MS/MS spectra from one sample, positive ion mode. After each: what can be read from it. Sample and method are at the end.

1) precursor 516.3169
489.5254|73;452.9833|84;440.1504|77;
411.4588|71;301.2160|171;273.2210|999 (C19H29O+);
255.2117|171 (C19H27+);145.0858|238 (C7H13O3+);93.0549|94 (C3H9O3+);
69.9895|54
ID: Ion formula probably C26H46NO9+. It comes off at 326 s.

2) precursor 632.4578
597.4230|129;546.2812|80;520.3650|76;
415.2537|120 (C18H39O10+);279.0395|84;200.0782|75;
183.1737|101 (C12H23O+);177.1120|278 (C8H17O4+);176.1522|71;
142.1057|84;133.0858|966 (C6H13O3+);109.1015|315 (C8H13+);
97.1012|79 (C7H13+);95.0859|293 (C7H11+);89.0601|999 (C4H9O2+);
83.0862|102 (C6H11+);81.0704|170 (C6H9+);62.0157|63;
55.9943|63;55.0548|66 (C4H7+);54.0293|55;
53.9624|61
ID: Likely formula C30H62O12 ([M+NH4]+, ion C30H66NO12+). Class: Organooxygen compounds. It comes off at 338 s.
Ranked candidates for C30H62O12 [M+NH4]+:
9% OCCCCCCCCCCOCCOCCOCCOCCOCCOCCOCCOCCOCCOCCO (in silico)
5% CCCCCCCCC(O)COCCOCCOCCOCCOCCOCCOCCOCCOCCOCCO (in silico)
86% something else

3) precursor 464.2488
297.1697|24;295.1014|53 (C11H19O9+);277.0912|27;
267.1583|47 (C15H23O4+);259.0808|118 (C11H15O7+);249.1479|34;
241.0702|101 (C11H13O6+);231.1378|24;223.0597|78 (C11H11O5+);
219.1372|25;163.0598|149 (C6H11O5+);153.1272|25;
150.0755|50 (C5H12NO4+);147.1169|25;145.0493|379 (C6H9O4+);
135.1167|741 (C10H15+);133.1009|25;133.0494|362 (C5H9O4+);
127.0389|253 (C6H7O3+);115.0390|266 (C5H7O3+);109.0286|29;
107.0857|195 (C8H11+);103.0392|27;99.0442|22;
97.0287|312 (C5H5O2+);95.0859|20;93.0702|999 (C7H9+);
91.0546|43 (C7H7+);85.0288|453 (C4H5O2+);79.0547|135 (C6H7+);
73.0289|435 (C3H5O2+);69.0341|86 (C4H5O+);61.0290|54 (C2H5O2+);
57.0342|45 (C3H5O+)
ID: Tentatively CC1(C)C2C=C(COC3OC(COC4OCC(O)(CO)C4O)C(O)C(O)C3O)CC1C2 or a related isomer (C21H34O10, [M+NH4]+). Class: Prenol lipids. It comes off at 309 s.
Ranked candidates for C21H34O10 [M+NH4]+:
7% CC1(C)C2CC=C(COC3OC(COC4OCC(O)(CO)C4O)C(O)C(O)C3O)C1C2
6% CC1(C)C2CC=C(COC3OC(COC4OC(CO)C(O)C4O)C(O)C(O)C3O)C1C2
6% CC1(C)C2C=C(COC3OC(COC4OCC(O)(CO)C4O)C(O)C(O)C3O)CC1C2
5% CC1(C)C2CC=C(COC3OC(COC4OCC(O)C(O)C4O)C(O)C(O)C3O)C1C2
76% something else

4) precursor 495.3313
495.3337|617 (precursor);477.3203|999 (C28H45O6+ (loss of H2O));459.3102|885 (C28H43O5+ (loss of 2 H2O));
441.3000|66 (C28H41O4+ (loss of 3 H2O));375.2534|65 (C23H35O4+);337.3468|70;
337.2819|156;337.2438|117;335.1843|93;
333.2399|73;317.1745|196;251.1288|100 (C14H19O4+);
249.1118|174 (C14H17O4+);237.1117|152 (C13H17O4+);225.1851|51 (C14H25O2+);
223.0961|219 (C12H15O4+);195.0644|159 (C10H11O4+);187.0766|56;
149.1324|59 (C11H17+);123.1167|80 (C9H15+);109.1013|87 (C8H13+);
102.0323|51;95.0858|82 (C7H11+);85.0649|57 (C5H9O+);
77.9070|48
ID: Ion formula probably C28H47O7+. It comes off at 337 s.

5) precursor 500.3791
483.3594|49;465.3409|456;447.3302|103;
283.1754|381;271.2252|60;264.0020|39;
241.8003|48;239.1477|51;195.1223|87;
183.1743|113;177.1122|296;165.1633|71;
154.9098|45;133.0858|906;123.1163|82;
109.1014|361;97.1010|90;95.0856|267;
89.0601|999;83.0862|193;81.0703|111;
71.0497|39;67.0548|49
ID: Low-mass fragments fit 165.1633 C12H21+, 133.0858 C6H13O3+, 109.1014 C8H13+, 97.1010 C7H13+, 95.0856 C7H11+, 89.0601 C4H9O2+, 81.0703 C6H9+. Possible markers: 133.0858 (polyethylene glycol unit), 89.0601 (polyethylene glycol unit). No confident formula. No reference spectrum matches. It comes off at 333 s.

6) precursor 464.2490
457.8255|23;314.8864|22;295.1022|38;
267.1579|41;259.0809|89 (C11H15O7+);241.0703|71 (C11H13O6+);
233.9047|21;223.0603|41 (C11H11O5+);163.0596|140 (C6H11O5+);
153.1283|25;150.0759|48 (C5H12NO4+);147.1162|35;
145.0491|363 (C6H9O4+);135.1167|718 (C10H15+);133.1013|28;
133.0495|372 (C5H9O4+);127.0391|193 (C6H7O3+);115.0391|273 (C5H7O3+);
109.0282|24;107.0857|164 (C8H11+);97.0287|305 (C5H5O2+);
95.0497|35;93.0702|999 (C7H9+);91.0548|36;
85.0289|446 (C4H5O2+);79.0546|79 (C6H7+);73.0290|304 (C3H5O2+);
69.0342|68 (C4H5O+);61.0291|36;57.0342|56 (C3H5O+);
55.0188|25;53.0394|21
ID: Tentatively CC1(C)C2C=C(COC3OC(COC4OCC(O)(CO)C4O)C(O)C(O)C3O)CC1C2 or a related isomer (C21H34O10, [M+NH4]+). Class: Prenol lipids. It comes off at 311 s.
Ranked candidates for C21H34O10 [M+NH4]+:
7% CC1(C)C2CC=C(COC3OC(COC4OCC(O)(CO)C4O)C(O)C(O)C3O)C1C2
6% CC1(C)C2CC=C(COC3OC(COC4OC(CO)C(O)C4O)C(O)C(O)C3O)C1C2
6% CC1(C)C2C=C(COC3OC(COC4OCC(O)(CO)C4O)C(O)C(O)C3O)CC1C2
5% CC1(C)C2CC=C(COC3OC(COC4OCC(O)C(O)C4O)C(O)C(O)C3O)C1C2
76% something else

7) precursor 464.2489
464.2489|32 (precursor);297.1699|30;295.1015|97 (C11H19O9+);
277.0909|35;267.1591|93 (C15H23O4+);259.0810|186 (C11H15O7+);
249.1487|53 (C15H21O3+);241.0695|117;231.1372|45 (C15H19O2+);
223.0596|84 (C11H11O5+);219.1386|36;217.0699|36;
199.0594|26;193.0488|25;163.0595|179 (C6H11O5+);
153.1269|51 (C10H17O+);150.0760|46 (C5H12NO4+);145.0493|464 (C6H9O4+);
135.1167|999 (C10H15+);134.1045|40;133.1013|85 (C10H13+);
133.0495|403 (C5H9O4+);127.0390|254 (C6H7O3+);115.0390|285 (C5H7O3+);
109.1012|49 (C8H13+);109.0284|30;107.0857|200 (C8H11+);
103.0390|24;97.0287|314 (C5H5O2+);93.0702|908 (C7H9+);
91.0547|29;87.0445|23;85.0288|397 (C4H5O2+);
79.0547|96 (C6H7+);73.0289|363 (C3H5O2+);69.0341|61 (C4H5O+)
ID: Tentatively CC1(C)C2C=C(COC3OC(COC4OCC(O)(CO)C4O)C(O)C(O)C3O)CC1C2 or a related isomer (C21H34O10, [M+NH4]+). Class: Prenol lipids. It comes off at 308 s.
Ranked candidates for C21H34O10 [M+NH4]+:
7% CC1(C)C2CC=C(COC3OC(COC4OCC(O)(CO)C4O)C(O)C(O)C3O)C1C2
6% CC1(C)C2CC=C(COC3OC(COC4OC(CO)C(O)C4O)C(O)C(O)C3O)C1C2
6% CC1(C)C2C=C(COC3OC(COC4OCC(O)(CO)C4O)C(O)C(O)C3O)CC1C2
5% CC1(C)C2CC=C(COC3OC(COC4OCC(O)C(O)C4O)C(O)C(O)C3O)C1C2
76% something else

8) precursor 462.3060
241.0700|21;237.1850|60 (C15H25O2+);219.1741|310 (C15H23O+);
201.1635|36;175.1121|24;167.1428|326 (C11H19O+);
161.1321|21;159.1163|22;151.1114|75 (C10H15O+);
150.0752|24;149.1323|43 (C11H17+);147.1166|23;
145.0493|89 (C6H9O4+);143.1066|134 (C8H15O2+);133.1010|999 (C10H13+);
133.0495|94 (C5H9O4+);127.1115|24;127.0389|50 (C6H7O3+);
125.0961|43 (C8H13O+);115.0390|118 (C5H7O3+);105.0702|20;
97.0287|85 (C5H5O2+);85.0289|87 (C4H5O2+);73.0290|107 (C3H5O2+);
71.0498|22;69.0341|23
ID: Ion formula probably C23H44NO8+. It comes off at 310 s.

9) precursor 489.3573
489.3562|999 (precursor);471.3453|448;453.3362|342 (C30H45O3+ (loss of 2 H2O));
435.3253|257 (C30H43O2+ (loss of 3 H2O));417.3136|90;405.3143|81 (C29H41O+ (loss of CH8O4));
233.1897|248 (C16H25O+);221.1893|94 (C15H25O+);219.1738|367 (C15H23O+);
217.1580|95 (C15H21O+);215.1785|136;213.1628|79 (C16H21+);
203.1789|109 (C15H23+);201.1638|176 (C15H21+);199.1475|79 (C15H19+);
189.1630|96 (C14H21+);187.1479|176 (C14H19+);185.1315|95;
175.1476|148 (C13H19+);173.1323|164 (C13H17+);165.0906|83 (C10H13O2+);
161.1322|250 (C12H17+);159.1165|195 (C12H15+);149.1321|130 (C11H17+);
147.1163|104 (C11H15+);145.1009|106 (C11H13+);135.1168|91 (C10H15+);
133.1007|141 (C10H13+);123.1169|129 (C9H15+);121.1011|155 (C9H13+);
119.0854|102 (C9H11+);109.1013|695 (C8H13+);107.0853|132 (C8H11+);
105.0700|81 (C8H9+);95.0859|200 (C7H11+);81.0702|140 (C6H9+)
ID: Likely formula C30H48O5 ([M+H]+, ion C30H49O5+). It comes off at 313 s.

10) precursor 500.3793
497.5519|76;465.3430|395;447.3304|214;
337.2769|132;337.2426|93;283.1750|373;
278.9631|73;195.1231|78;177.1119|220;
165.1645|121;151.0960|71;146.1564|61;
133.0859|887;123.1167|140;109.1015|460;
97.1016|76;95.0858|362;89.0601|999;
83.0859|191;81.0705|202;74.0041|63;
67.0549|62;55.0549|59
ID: Mass differences fit H2O + NH3 to 465.3430. Low-mass fragments fit 133.0859 C6H13O3+, 123.1167 C9H15+, 109.1015 C8H13+, 97.1016 C7H13+, 95.0858 C7H11+, 89.0601 C4H9O2+, 83.0859 C6H11+. Possible markers: 133.0859 (polyethylene glycol unit), 89.0601 (polyethylene glycol unit). No confident formula. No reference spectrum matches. It comes off at 327 s.

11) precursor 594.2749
577.8559|89;495.1820|187;477.1750|194 (C24H29O10+);
351.1431|999;333.1317|274;323.1470|182;
315.1231|215 (C18H19O5+);305.1360|107;269.1163|85 (C17H17O3+);
234.8253|71;224.1670|76;221.1162|77;
207.1011|245 (C12H15O3+);189.0908|451 (C12H13O2+);179.1062|428 (C11H15O2+);
163.1111|336 (C11H15O+);161.0958|609 (C11H13O+);133.1010|178 (C10H13+);
127.0387|151 (C6H7O3+);109.0287|83 (C6H5O2+);105.0701|152 (C8H9+);
101.1226|65;99.0444|160 (C5H7O2+);67.9123|58;
64.0905|51
ID: Likely formula C26H40O14 ([M+NH4]+, ion C26H44NO14+). It comes off at 308 s.

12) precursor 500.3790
465.3409|575 (C24H49O8+ (loss of H2O + NH3));447.3312|81 (C24H47O7+ (loss of 2 H2O + NH3));283.1742|470;
239.1487|56 (C10H23O6+);221.1384|39;195.1225|69 (C8H19O5+);
183.1741|72 (C12H23O+);177.1117|342 (C8H17O4+);165.1635|78 (C12H21+);
151.0961|54 (C6H15O4+);133.0857|874 (C6H13O3+);123.1167|102 (C9H15+);
109.1012|460 (C8H13+);107.0703|34;97.1014|75 (C7H13+);
95.0859|360 (C7H11+);89.0601|999 (C4H9O2+);87.0443|28;
85.0654|32;83.0857|177 (C6H11+);81.0702|178 (C6H9+);
71.0500|27;69.0705|36;67.0547|59 (C5H7+);
63.9495|22;55.0549|35
ID: Ion formula probably C24H54NO9+. This spectrum alone may not be enough to confirm it. It comes off at 328 s.

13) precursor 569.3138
569.3082|74 (precursor);489.3568|999 (C30H49O5+ (loss of SO3));471.3461|342 (C30H47O4+ (loss of H2O4S));
453.3355|227;435.3265|163;417.3152|63;
405.3151|47 (C29H41O+);233.1895|181 (C16H25O+);233.1532|48 (C15H21O2+);
219.1738|163 (C15H23O+);215.1796|130 (C16H23+);215.1424|52 (C15H19O+);
213.1630|45 (C16H21+);205.1579|48 (C14H21O+);203.1794|72 (C15H23+);
201.1632|125 (C15H21+);189.1635|68 (C14H21+);187.1480|85 (C14H19+);
175.1478|121 (C13H19+);173.1318|110 (C13H17+);163.1481|59 (C12H19+);
161.1320|136 (C12H17+);159.1167|81 (C12H15+);149.1320|86 (C11H17+);
147.1164|95 (C11H15+);145.1009|63 (C11H13+);135.1164|89 (C10H15+);
133.1011|71 (C10H13+);123.1169|79 (C9H15+);121.1007|103 (C9H13+);
119.0857|53 (C9H11+);109.1014|698 (C8H13+);107.0858|115 (C8H11+);
95.0858|104 (C7H11+);81.0701|91 (C6H9+);69.0704|47 (C5H9+)
ID: Ion formula probably C30H49O8S+. It comes off at 314 s.

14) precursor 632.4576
597.4159|108;581.9744|64;548.2188|94;
531.7502|68;438.2735|70;337.2582|71 (C17H37O6+);
337.2331|115;337.1967|185;246.2899|67;
211.1075|60;177.1120|238 (C8H17O4+);133.0859|889 (C6H13O3+);
133.0495|68 (C5H9O4+);117.1512|72;109.1013|311 (C8H13+);
97.1014|78 (C7H13+);95.0855|289 (C7H11+);89.0601|999 (C4H9O2+);
87.0441|88 (C4H7O2+);83.8702|57;83.0858|173 (C6H11+);
81.0704|91 (C6H9+);55.0549|56 (C4H7+)
ID: Likely formula C30H62O12 ([M+NH4]+, ion C30H66NO12+). Class: Organooxygen compounds. It comes off at 337 s.
Ranked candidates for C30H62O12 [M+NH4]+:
9% OCCCCCCCCCCOCCOCCOCCOCCOCCOCCOCCOCCOCCOCCO (in silico)
5% CCCCCCCCC(O)COCCOCCOCCOCCOCCOCCOCCOCCOCCOCCO (in silico)
86% something else

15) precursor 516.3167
337.2369|257 (C20H33O4+);319.2265|121 (C20H31O3+);301.2156|999;
283.2053|31;273.2207|419 (C19H29O+);255.2100|281 (C19H27+);
189.1635|30;180.0863|47 (C6H14NO5+);173.1319|24;
145.0490|57 (C6H9O4+);127.0387|28;97.0287|21;
85.0288|59 (C4H5O2+)
ID: Likely formula C26H42O9 ([M+NH4]+, ion C26H46NO9+). Class: Prenol lipids. It comes off at 322 s.

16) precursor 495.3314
495.3344|491 (precursor);477.3201|832 (C28H45O6+ (loss of H2O));459.3095|999 (C28H43O5+ (loss of 2 H2O));
441.2999|103 (C28H41O4+ (loss of 3 H2O));375.2545|72;319.1920|84;
317.1754|92;307.1890|83;275.1288|77;
254.9606|57;251.1301|95;249.1127|189 (C14H17O4+);
237.1123|141 (C13H17O4+);223.0965|150 (C12H15O4+);195.0653|75 (C10H11O4+);
176.0901|63;142.0663|59;135.1170|66 (C10H15+);
95.0860|103 (C7H11+);81.0704|57 (C6H9+)
ID: Ion formula probably C28H47O7+. It comes off at 336 s.

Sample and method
Species: Cunonia capensis
Instrument: Orbitrap Fusion
Setting: botanical garden, adult live plants
Material: stem
Study: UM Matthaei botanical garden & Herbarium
